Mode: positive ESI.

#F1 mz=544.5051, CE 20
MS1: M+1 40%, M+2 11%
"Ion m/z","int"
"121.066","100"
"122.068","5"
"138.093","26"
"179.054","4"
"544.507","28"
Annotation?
Tentatively N-[2-(4-hydroxyphenyl)ethyl]octacosanamide, CCCCCCCCCCCCCCCCCCCCCCCCCCCC(=O)NCCc1ccc(O)cc1 or a related isomer (C36H65NO2, [M+H]+). Retention 5.0 min.
Peaks: 544.507 C36H66NO2+ (precursor); 138.093 C8H12NO+; 121.066 C8H9O+
Ranked candidates for C36H65NO2 [M+H]+: 56% N-[2-(4-hydroxyphenyl)ethyl]octacosanamide, CCCCCCCCCCCCCCCCCCCCCCCCCCCC(=O)NCCc1ccc(O)cc1; 44% other

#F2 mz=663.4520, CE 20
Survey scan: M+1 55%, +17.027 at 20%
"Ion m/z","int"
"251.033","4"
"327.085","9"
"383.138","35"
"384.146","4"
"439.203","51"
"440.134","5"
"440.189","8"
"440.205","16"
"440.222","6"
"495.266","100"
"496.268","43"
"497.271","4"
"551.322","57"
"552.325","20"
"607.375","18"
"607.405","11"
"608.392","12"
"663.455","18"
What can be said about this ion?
Likely Tris(2,4-di-tert-butylphenyl)phosphate, CC(C)(C)c1ccc(OP(=O)(Oc2ccc(C(C)(C)C)cc2C(C)(C)C)Oc2ccc(C(C)(C)C)cc2C(C)(C)C)c(C(C)(C)C)c1 (C42H63O4P, [M+H]+). Retention 5.0 min.
Peaks: 663.455 C42H64O4P+ (precursor); 551.322 C34H48O4P+; 495.266 C30H40O4P+; 439.203 C26H32O4P+; 383.138 C22H24O4P+
Ranked candidates for C42H63O4P [M+H]+: 81% Tris(2,4-di-tert-butylphenyl)phosphate, CC(C)(C)c1ccc(OP(=O)(Oc2ccc(C(C)(C)C)cc2C(C)(C)C)Oc2ccc(C(C)(C)C)cc2C(C)(C)C)c(C(C)(C)C)c1; 19% other

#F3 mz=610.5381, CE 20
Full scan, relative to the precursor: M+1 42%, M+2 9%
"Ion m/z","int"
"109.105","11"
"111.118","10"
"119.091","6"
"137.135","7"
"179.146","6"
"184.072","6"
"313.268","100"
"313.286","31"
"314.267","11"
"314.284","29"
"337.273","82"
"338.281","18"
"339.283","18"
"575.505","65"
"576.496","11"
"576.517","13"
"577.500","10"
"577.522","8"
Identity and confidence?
Composition C37H72NO5+; not identified further. This scan alone may not settle the call. Retention 5.1 min.
Peaks: 576.496 C36H66NO4+; 575.505 C37H67O4+; 337.273 C21H37O3+; 314.284 C22H36N+; 314.267 C18H36NO3+; 313.286 C23H37+; 111.118 C8H15+

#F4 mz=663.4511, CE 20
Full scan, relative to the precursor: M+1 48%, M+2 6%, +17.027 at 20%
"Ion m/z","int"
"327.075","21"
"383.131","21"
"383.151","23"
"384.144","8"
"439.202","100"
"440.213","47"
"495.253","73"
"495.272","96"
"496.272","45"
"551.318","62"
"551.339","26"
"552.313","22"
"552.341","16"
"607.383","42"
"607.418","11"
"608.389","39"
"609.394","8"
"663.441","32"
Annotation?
Composition C42H64O4P+; not identified further. This scan alone may not settle the call. Some main peaks are unassigned, so the spectrum may be mixed. Retention 5.1 min.

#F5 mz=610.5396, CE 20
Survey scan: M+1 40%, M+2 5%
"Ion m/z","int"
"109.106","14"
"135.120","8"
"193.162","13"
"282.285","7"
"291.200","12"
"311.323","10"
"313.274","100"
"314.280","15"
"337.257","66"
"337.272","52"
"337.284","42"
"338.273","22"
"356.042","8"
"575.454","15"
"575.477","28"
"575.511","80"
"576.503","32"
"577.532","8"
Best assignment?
Composition C37H72NO5+; not identified further. Retention 5.1 min.

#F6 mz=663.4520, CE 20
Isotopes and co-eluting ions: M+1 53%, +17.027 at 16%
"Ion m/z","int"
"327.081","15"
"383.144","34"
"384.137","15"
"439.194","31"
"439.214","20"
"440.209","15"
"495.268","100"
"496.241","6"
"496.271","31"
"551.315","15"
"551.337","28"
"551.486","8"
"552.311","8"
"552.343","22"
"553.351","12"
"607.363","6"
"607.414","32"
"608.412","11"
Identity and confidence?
Ion formula probably C42H64O4P+. Retention 5.1 min.

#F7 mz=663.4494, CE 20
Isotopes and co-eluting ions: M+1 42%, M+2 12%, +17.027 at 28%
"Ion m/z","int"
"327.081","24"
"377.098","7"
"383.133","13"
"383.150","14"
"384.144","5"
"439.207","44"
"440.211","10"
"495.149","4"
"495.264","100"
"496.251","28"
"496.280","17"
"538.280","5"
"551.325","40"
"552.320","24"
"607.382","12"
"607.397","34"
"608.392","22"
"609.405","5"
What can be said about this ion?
Tentatively Tris(2,4-di-tert-butylphenyl)phosphate, CC(C)(C)c1ccc(OP(=O)(Oc2ccc(C(C)(C)C)cc2C(C)(C)C)Oc2ccc(C(C)(C)C)cc2C(C)(C)C)c(C(C)(C)C)c1 or a related isomer (C42H63O4P, [M+H]+). Retention 5.1 min.
Peaks: 607.397 C38H56O4P+; 551.325 C34H48O4P+; 495.264 C30H40O4P+; 439.207 C26H32O4P+
Ranked candidates for C42H63O4P [M+H]+: 18% Tris(2,4-di-tert-butylphenyl)phosphate, CC(C)(C)c1ccc(OP(=O)(Oc2ccc(C(C)(C)C)cc2C(C)(C)C)Oc2ccc(C(C)(C)C)cc2C(C)(C)C)c(C(C)(C)C)c1; 4% tris(3,5-ditert-butylphenyl) phosphate, CC(C)(C)c1cc(OP(=O)(Oc2cc(C(C)(C)C)cc(C(C)(C)C)c2)Oc2cc(C(C)(C)C)cc(C(C)(C)C)c2)cc(C(C)(C)C)c1; 78% other

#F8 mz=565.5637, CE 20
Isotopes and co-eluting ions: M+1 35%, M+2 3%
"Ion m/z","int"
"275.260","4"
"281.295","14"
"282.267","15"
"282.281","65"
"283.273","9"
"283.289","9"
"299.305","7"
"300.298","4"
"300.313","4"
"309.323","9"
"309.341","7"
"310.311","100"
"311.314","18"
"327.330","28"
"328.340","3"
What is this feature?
Likely N-[2-(hexadecanoylamino)ethyl]octadecanamide, CCCCCCCCCCCCCCCCCC(=O)NCCNC(=O)CCCCCCCCCCCCCCC or a close isomer (C36H72N2O2, [M+H]+). Likely class: Fatty Acyls. Retention 5.1 min.
Peaks: 310.311 C20H40NO+; 309.323 C20H41N2+; 299.305 C18H39N2O+; 283.273 C17H35N2O+; 282.281 C18H36NO+; 281.295 C18H37N2+
Ranked candidates for C36H72N2O2 [M+H]+: 76% N-[2-(hexadecanoylamino)ethyl]octadecanamide, CCCCCCCCCCCCCCCCCC(=O)NCCNC(=O)CCCCCCCCCCCCCCC; 24% other

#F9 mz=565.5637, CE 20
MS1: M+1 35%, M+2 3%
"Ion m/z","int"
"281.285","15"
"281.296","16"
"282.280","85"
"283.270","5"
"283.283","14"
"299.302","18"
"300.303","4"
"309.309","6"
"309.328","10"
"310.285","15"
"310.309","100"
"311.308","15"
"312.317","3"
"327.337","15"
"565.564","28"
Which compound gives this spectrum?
Likely N-[2-(hexadecanoylamino)ethyl]octadecanamide, CCCCCCCCCCCCCCCCCC(=O)NCCNC(=O)CCCCCCCCCCCCCCC or a close isomer (C36H72N2O2, [M+H]+). Retention 5.1 min.
Peaks: 565.564 C36H73N2O2+ (precursor); 327.337 C20H43N2O+; 311.308 C19H39N2O+; 310.309 C20H40NO+; 309.328 C20H41N2+; 282.280 C18H36NO+; 281.296 C18H37N2+; 281.285 C19H37O+
Ranked candidates for C36H72N2O2 [M+H]+: 72% N-[2-(hexadecanoylamino)ethyl]octadecanamide, CCCCCCCCCCCCCCCCCC(=O)NCCNC(=O)CCCCCCCCCCCCCCC; 28% other

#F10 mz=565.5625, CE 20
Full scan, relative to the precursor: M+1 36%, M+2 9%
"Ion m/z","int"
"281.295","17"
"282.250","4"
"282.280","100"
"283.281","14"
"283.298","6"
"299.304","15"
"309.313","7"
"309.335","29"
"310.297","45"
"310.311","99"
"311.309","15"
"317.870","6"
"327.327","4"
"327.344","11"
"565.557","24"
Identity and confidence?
Likely N-[2-(hexadecanoylamino)ethyl]octadecanamide, CCCCCCCCCCCCCCCCCC(=O)NCCNC(=O)CCCCCCCCCCCCCCC or a close isomer (C36H72N2O2, [M+H]+). This scan alone may not settle the call. Retention 5.1 min.
Peaks: 327.327 C21H43O2+; 310.311 C20H40NO+; 309.313 C21H41O+; 299.304 C18H39N2O+; 283.298 C19H39O+; 282.280 C18H36NO+; 281.295 C18H37N2+
Ranked candidates for C36H72N2O2 [M+H]+: 74% N-[2-(hexadecanoylamino)ethyl]octadecanamide, CCCCCCCCCCCCCCCCCC(=O)NCCNC(=O)CCCCCCCCCCCCCCC; 26% other

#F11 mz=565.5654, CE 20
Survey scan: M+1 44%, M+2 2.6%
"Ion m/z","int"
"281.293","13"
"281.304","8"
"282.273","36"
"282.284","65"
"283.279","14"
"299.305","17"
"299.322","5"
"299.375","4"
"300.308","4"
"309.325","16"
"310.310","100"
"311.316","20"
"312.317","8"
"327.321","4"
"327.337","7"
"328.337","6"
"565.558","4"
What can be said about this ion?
Tentatively N-[2-(hexadecanoylamino)ethyl]octadecanamide, CCCCCCCCCCCCCCCCCC(=O)NCCNC(=O)CCCCCCCCCCCCCCC or a related isomer (C36H72N2O2, [M+H]+). Retention 5.1 min.
Peaks: 327.337 C20H43N2O+; 310.310 C20H40NO+; 309.325 C20H41N2+; 299.305 C18H39N2O+; 281.293 C18H37N2+
Ranked candidates for C36H72N2O2 [M+H]+: 63% N-[2-(hexadecanoylamino)ethyl]octadecanamide, CCCCCCCCCCCCCCCCCC(=O)NCCNC(=O)CCCCCCCCCCCCCCC; 37% other

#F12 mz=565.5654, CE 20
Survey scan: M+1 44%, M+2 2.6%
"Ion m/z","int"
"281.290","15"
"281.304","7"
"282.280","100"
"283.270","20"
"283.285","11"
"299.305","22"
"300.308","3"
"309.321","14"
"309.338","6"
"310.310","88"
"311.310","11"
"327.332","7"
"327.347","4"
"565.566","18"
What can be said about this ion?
Likely N-[2-(hexadecanoylamino)ethyl]octadecanamide, CCCCCCCCCCCCCCCCCC(=O)NCCNC(=O)CCCCCCCCCCCCCCC or a close isomer (C36H72N2O2, [M+H]+). Retention 5.2 min.
Peaks: 565.566 C36H73N2O2+ (precursor); 310.310 C20H40NO+; 299.305 C18H39N2O+; 282.280 C18H36NO+
Ranked candidates for C36H72N2O2 [M+H]+: 72% N-[2-(hexadecanoylamino)ethyl]octadecanamide, CCCCCCCCCCCCCCCCCC(=O)NCCNC(=O)CCCCCCCCCCCCCCC; 28% other

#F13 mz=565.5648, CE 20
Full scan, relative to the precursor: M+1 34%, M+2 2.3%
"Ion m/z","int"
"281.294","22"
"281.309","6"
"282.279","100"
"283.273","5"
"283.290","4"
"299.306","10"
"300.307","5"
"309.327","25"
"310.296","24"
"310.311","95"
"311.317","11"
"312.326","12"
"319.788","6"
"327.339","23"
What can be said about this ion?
Likely N-[2-(hexadecanoylamino)ethyl]octadecanamide, CCCCCCCCCCCCCCCCCC(=O)NCCNC(=O)CCCCCCCCCCCCCCC or a close isomer (C36H72N2O2, [M+H]+). Retention 5.2 min.
Peaks: 327.339 C20H43N2O+; 312.326 C20H42NO+; 310.311 C20H40NO+; 309.327 C20H41N2+; 299.306 C18H39N2O+; 283.273 C17H35N2O+; 282.279 C18H36NO+; 281.294 C18H37N2+
Ranked candidates for C36H72N2O2 [M+H]+: 72% N-[2-(hexadecanoylamino)ethyl]octadecanamide, CCCCCCCCCCCCCCCCCC(=O)NCCNC(=O)CCCCCCCCCCCCCCC; 28% other

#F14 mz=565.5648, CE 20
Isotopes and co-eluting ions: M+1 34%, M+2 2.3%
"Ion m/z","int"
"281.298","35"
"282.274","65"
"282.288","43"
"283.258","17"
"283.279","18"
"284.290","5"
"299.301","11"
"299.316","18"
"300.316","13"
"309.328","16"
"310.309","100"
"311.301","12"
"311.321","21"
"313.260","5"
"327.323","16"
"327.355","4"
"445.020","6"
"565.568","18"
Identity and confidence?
Tentatively N-[2-(hexadecanoylamino)ethyl]octadecanamide, CCCCCCCCCCCCCCCCCC(=O)NCCNC(=O)CCCCCCCCCCCCCCC or a related isomer (C36H72N2O2, [M+H]+). This scan alone may not settle the call. Retention 5.2 min.
Peaks: 565.568 C36H73N2O2+ (precursor); 327.323 C21H43O2+; 310.309 C20H40NO+; 309.328 C20H41N2+; 281.298 C18H37N2+
Ranked candidates for C36H72N2O2 [M+H]+: 69% N-[2-(hexadecanoylamino)ethyl]octadecanamide, CCCCCCCCCCCCCCCCCC(=O)NCCNC(=O)CCCCCCCCCCCCCCC; 31% other

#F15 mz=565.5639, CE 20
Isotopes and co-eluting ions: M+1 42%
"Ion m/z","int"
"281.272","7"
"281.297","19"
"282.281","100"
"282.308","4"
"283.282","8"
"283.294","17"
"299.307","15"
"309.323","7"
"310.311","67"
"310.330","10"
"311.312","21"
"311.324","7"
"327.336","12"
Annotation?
Likely N-[2-(hexadecanoylamino)ethyl]octadecanamide, CCCCCCCCCCCCCCCCCC(=O)NCCNC(=O)CCCCCCCCCCCCCCC or a close isomer (C36H72N2O2, [M+H]+). Retention 5.2 min.
Peaks: 327.336 C20H43N2O+; 310.311 C20H40NO+; 309.323 C20H41N2+; 299.307 C18H39N2O+; 282.281 C18H36NO+; 281.297 C18H37N2+
Ranked candidates for C36H72N2O2 [M+H]+: 72% N-[2-(hexadecanoylamino)ethyl]octadecanamide, CCCCCCCCCCCCCCCCCC(=O)NCCNC(=O)CCCCCCCCCCCCCCC; 28% other

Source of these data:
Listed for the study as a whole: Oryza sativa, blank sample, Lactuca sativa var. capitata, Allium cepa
Mass spectrometer: Waters Xevo G2 Q-Tof
Sample: organism: Solanum tuberosum; cultivar: Danshaku; tissue: subterranean tuber epidermis
Project: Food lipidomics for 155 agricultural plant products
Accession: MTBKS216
